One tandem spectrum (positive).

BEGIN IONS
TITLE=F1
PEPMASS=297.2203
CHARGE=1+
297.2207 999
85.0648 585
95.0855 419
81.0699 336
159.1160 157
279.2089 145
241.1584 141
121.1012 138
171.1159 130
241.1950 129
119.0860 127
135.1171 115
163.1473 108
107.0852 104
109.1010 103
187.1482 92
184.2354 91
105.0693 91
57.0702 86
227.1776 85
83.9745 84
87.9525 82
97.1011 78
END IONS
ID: Likely progesterone, CC(=O)C1CCC2C3CCC4=CC(=O)CCC4(C)C3CCC12C (C21H30O2, [M+H-H2O]+). Class: Steroids and steroid derivatives. RT = 5.1 min.
Candidates, with the chance of each: progesterone, CC(=O)C1CCC2C3CCC4=CC(=O)CCC4(C)C3CCC12C as [M+H-H2O]+: 0.82; CC(=O)C1CCC2C3CC=C4C=CC=CC4(C)C3CCC12C as [M+H]+: 0.03; CC1=CCC2C3CC=C4CC(OC=O)CCC4(C)C3CCC12C as [M+H-H2O]+: 0.03; something else: 0.12
Peak formulas, by exact mass: 57.0702 = C4H9+; 81.0699 = C6H9+; 85.0648 = C5H9O+; 95.0855 = C7H11+; 97.1011 = C7H13+; 105.0693 = C8H9+; 107.0852 = C8H11+; 109.1010 = C8H13+; 119.0860 = C9H11+; 121.1012 = C9H13+; 135.1171 = C10H15+; 159.1160 = C12H15+; 163.1473 = C12H19+; 171.1159 = C13H15+; 187.1482 = C14H19+; 241.1584 = C17H21O+ loss of C4H8; 241.1950 = C18H25+ loss of C3H4O; 297.2207 = C21H29O+ precursor

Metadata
Organism or sample type: Rattus norvegicus
Instrument: Q Exactive
Study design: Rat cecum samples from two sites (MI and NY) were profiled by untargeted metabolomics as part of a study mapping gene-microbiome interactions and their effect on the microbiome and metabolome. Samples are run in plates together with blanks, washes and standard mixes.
Sample: setting: site NY; method: C18 reverse phase, positive mode, Q Exactive; material: cecum; extract: 50% MeOH
Data set: CMI - SEED - Cecum Metabolomics
Keywords: rat, cecum, SEED, CMI
Accession: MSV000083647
